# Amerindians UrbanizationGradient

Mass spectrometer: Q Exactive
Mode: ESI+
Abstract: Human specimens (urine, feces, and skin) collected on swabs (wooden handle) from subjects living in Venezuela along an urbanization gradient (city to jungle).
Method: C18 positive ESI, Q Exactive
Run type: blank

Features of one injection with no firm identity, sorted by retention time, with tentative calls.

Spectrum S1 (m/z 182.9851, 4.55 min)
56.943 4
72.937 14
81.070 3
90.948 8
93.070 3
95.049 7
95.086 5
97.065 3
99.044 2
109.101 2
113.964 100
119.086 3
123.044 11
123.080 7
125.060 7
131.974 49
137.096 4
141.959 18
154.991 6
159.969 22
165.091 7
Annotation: Probably not a sample metabolite as such: iron adduct ion, FeC5H7N2O2+. This scan alone may not settle the call.

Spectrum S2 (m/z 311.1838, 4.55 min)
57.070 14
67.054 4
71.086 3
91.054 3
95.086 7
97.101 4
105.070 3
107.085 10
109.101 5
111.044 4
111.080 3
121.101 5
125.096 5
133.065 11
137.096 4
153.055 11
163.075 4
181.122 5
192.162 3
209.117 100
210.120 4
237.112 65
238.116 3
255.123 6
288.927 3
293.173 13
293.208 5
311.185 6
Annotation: C17H27O5+; most likely C17H26O5 as [M+H]+. No structure assigned.
Peak formulas, by exact mass: m/z 311.185 precursor; m/z 293.173 C17H25O4+ loss of H2O; m/z 255.123 C13H19O5+ loss of C4H8; m/z 237.112 C13H17O4+ loss of C4H10O; m/z 209.117 C12H17O3+; m/z 181.122 C11H17O2+; m/z 163.075 C10H11O2+; m/z 153.055 C8H9O3+; m/z 133.065 C9H9O+; m/z 125.096 C8H13O+; m/z 121.101 C9H13+; m/z 109.101 C8H13+; m/z 107.085 C8H11+; m/z 95.086 C7H11+; m/z 57.070 C4H9+

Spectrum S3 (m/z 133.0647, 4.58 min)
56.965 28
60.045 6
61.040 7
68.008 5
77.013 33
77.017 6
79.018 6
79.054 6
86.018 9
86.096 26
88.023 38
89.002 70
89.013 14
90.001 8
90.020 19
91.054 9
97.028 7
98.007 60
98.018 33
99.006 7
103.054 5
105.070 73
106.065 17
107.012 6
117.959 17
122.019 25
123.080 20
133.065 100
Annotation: Neutral losses: CO to 105.070, C2H2O to 91.054. Low-mass fragments fit 105.070 C8H9+, 103.054 C8H7+, 91.054 C7H7+, 86.096 C5H12N+, 79.054 C6H7+, 79.018 C5H3O+. Possible markers: 86.096 (leucine or isoleucine immonium).

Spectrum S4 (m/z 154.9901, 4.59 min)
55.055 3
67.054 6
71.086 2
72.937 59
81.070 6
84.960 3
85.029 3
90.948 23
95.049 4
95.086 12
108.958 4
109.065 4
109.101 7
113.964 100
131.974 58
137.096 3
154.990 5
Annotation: Reads as inorganic or metal-containing ion.

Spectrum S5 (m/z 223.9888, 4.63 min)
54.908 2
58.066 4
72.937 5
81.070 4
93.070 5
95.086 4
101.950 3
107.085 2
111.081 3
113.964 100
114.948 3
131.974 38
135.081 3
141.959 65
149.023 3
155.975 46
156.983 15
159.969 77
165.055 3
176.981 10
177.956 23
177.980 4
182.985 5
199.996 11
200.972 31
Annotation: Reads as inorganic or metal-containing ion.

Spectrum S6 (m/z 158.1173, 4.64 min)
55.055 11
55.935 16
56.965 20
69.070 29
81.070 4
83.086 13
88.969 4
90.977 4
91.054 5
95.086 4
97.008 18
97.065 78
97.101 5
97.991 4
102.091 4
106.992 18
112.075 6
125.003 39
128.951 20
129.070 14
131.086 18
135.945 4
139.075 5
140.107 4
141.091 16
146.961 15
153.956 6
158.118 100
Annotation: Ion formula C8H16NO2+; adduct and structure open. This scan alone may not settle the call.

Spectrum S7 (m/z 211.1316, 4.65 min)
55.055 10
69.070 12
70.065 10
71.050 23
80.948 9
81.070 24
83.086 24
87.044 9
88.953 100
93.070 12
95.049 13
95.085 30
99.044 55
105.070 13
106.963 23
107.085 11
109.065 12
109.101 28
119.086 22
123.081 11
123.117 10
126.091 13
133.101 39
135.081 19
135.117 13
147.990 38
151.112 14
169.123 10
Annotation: Low-mass fragments fit 169.123 C10H17O2+, 135.117 C10H15+, 135.081 C9H11O+, 133.101 C10H13+, 123.117 C9H15+, 119.086 C9H11+, 109.101 C8H13+, 107.085 C8H11+, 105.070 C8H9+, 95.085 C7H11+, 93.070 C7H9+, 87.044 C4H7O2+, 83.086 C6H11+, 81.070 C6H9+, 71.050 C4H7O+, 69.070 C5H9+, 55.055 C4H7+.

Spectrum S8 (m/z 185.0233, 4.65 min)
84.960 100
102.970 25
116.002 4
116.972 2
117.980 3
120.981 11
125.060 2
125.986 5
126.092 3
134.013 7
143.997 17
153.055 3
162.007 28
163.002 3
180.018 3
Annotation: Probably not a sample metabolite as such: calcium adduct ion, CaC5H9N2O3+.

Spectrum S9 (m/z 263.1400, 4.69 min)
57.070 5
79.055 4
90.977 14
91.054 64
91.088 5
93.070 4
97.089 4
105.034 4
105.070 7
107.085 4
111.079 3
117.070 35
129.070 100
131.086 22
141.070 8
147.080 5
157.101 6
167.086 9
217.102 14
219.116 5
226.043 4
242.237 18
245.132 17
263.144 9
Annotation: Best ion formula, uncertain: C19H19O+.
Peak formulas, by exact mass: m/z 263.144 precursor; m/z 245.132 C19H17+ loss of H2O; m/z 219.116 C17H15+ loss of C2H4O; m/z 217.102 C17H13+ loss of C2H6O; m/z 167.086 C13H11+ loss of C6H8O; m/z 157.101 C12H13+; m/z 147.080 C10H11O+; m/z 141.070 C11H9+; m/z 131.086 C10H11+; m/z 129.070 C10H9+; m/z 117.070 C9H9+; m/z 107.085 C8H11+; m/z 105.070 C8H9+; m/z 105.034 C7H5O+; m/z 91.054 C7H7+; m/z 57.070 C4H9+

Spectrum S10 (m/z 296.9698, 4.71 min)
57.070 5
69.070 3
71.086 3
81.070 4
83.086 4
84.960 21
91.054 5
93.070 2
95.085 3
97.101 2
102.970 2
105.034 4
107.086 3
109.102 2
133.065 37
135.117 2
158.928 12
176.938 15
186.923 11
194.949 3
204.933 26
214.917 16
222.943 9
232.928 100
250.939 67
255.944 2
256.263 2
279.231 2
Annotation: Reads as inorganic or metal-containing ion.

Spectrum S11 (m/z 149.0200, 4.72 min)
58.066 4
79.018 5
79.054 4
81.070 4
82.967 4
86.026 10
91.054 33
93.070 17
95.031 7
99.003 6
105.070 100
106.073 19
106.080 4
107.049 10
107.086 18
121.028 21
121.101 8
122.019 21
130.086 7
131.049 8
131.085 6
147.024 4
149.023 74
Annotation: No confident match or formula.

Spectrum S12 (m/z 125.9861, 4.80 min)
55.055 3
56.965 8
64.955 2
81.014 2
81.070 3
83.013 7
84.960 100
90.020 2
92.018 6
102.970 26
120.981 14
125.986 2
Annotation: Probably not a sample metabolite as such: calcium adduct ion, CaC3H4NO2+.

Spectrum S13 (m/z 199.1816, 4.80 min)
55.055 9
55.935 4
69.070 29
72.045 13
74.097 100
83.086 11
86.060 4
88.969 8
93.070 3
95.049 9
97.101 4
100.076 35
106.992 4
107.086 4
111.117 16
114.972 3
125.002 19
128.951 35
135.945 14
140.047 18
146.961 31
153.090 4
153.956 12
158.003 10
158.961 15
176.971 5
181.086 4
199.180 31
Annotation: Best ion formula, uncertain: C11H23N2O+. The call may need more than this one scan.
Ranked candidates for C11H22N2O [M+H]+: 3-cyclohexyl-1,1-diethylurea, CCN(CC)C(=O)NC1CCCCC1 (22%); none of these (78%)
Peak formulas, by exact mass: m/z 199.180 precursor; m/z 111.117 C8H15+ loss of C3H8N2O; m/z 107.086 C8H11+ loss of C3H12N2O; m/z 100.076 C5H10NO+ loss of C6H13N; m/z 95.049 C6H7O+; m/z 83.086 C6H11+; m/z 74.097 C4H12N+; m/z 72.045 C3H6NO+; m/z 69.070 C5H9+; m/z 55.055 C4H7+

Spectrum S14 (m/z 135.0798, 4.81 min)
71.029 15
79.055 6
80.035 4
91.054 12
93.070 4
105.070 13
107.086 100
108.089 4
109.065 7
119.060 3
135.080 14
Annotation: C9H11O+; most likely C9H10O as [M+H]+. No structure assigned.
Ranked candidates for C9H10O [M+H]+: 3,4-Dimethylbenzaldehyde, Cc1ccc(C=O)cc1C (15%); 2,4-Dimethylbenzaldehyde, Cc1ccc(C=O)c(C)c1 (7%); 3,5-Dimethylbenzaldehyde, Cc1cc(C)cc(C=O)c1 (4%); none of these (74%)
Peak formulas, by exact mass: m/z 135.080 precursor; m/z 109.065 C7H9O+ loss of C2H2; m/z 107.086 C8H11+ loss of CO; m/z 105.070 C8H9+ loss of CH2O; m/z 93.070 C7H9+ loss of C2H2O; m/z 91.054 C7H7+ loss of C2H4O; m/z 79.055 C6H7+ loss of C3H4O

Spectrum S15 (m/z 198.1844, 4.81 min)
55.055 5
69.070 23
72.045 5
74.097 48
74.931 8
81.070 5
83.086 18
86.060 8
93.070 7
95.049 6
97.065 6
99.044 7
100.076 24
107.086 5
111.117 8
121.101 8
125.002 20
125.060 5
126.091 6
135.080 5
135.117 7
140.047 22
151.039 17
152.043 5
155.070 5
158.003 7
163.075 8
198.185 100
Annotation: C12H24NO+; most likely C12H23NO as [M+H]+. No structure assigned.
Peak formulas, by exact mass: m/z 198.185 precursor; m/z 135.117 C10H15+ loss of C2H9NO; m/z 126.091 C7H12NO+ loss of C5H12; m/z 121.101 C9H13+ loss of C3H11NO; m/z 111.117 C8H15+ loss of C4H9NO; m/z 107.086 C8H11+ loss of C4H13NO; m/z 100.076 C5H10NO+ loss of C7H14; m/z 97.065 C6H9O+; m/z 95.049 C6H7O+; m/z 93.070 C7H9+; m/z 86.060 C4H8NO+; m/z 83.086 C6H11+; m/z 81.070 C6H9+; m/z 74.097 C4H12N+; m/z 72.045 C3H6NO+; m/z 69.070 C5H9+; m/z 55.055 C4H7+

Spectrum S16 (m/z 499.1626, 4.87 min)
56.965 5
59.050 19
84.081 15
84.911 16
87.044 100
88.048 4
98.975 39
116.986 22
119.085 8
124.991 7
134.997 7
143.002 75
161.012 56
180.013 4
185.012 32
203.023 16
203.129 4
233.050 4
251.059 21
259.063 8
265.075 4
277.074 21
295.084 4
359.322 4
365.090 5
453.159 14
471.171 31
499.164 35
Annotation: Neutral losses: CH2O2 to 453.159. Low-mass fragments fit 119.085 C9H11+, 87.044 C4H7O2+, 84.081 C5H10N+, 59.050 C3H7O+. Possible markers: 84.081 (lysine or pipecolate immonium).

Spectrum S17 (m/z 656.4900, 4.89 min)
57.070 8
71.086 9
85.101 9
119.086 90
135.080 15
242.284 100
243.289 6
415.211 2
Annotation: Low-mass fragments fit 119.086 C9H11+, 85.101 C6H13+, 71.086 C5H11+, 57.070 C4H9+. Ranked ion formulas (unconfirmed): C40H66NO6+ (score 0.43, explains 83%).

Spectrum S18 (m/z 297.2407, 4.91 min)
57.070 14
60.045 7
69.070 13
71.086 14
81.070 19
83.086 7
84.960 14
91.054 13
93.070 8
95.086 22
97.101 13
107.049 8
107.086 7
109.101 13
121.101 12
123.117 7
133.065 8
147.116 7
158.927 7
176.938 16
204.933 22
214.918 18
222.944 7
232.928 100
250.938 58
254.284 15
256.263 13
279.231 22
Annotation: Ion formula C18H33O3+; adduct and structure open. Much of the strong signal is not assigned to this ion.

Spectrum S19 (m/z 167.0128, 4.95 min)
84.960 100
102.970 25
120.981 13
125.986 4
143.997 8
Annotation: Probably not a sample metabolite as such: calcium adduct ion, CaC5H7N2O2+.
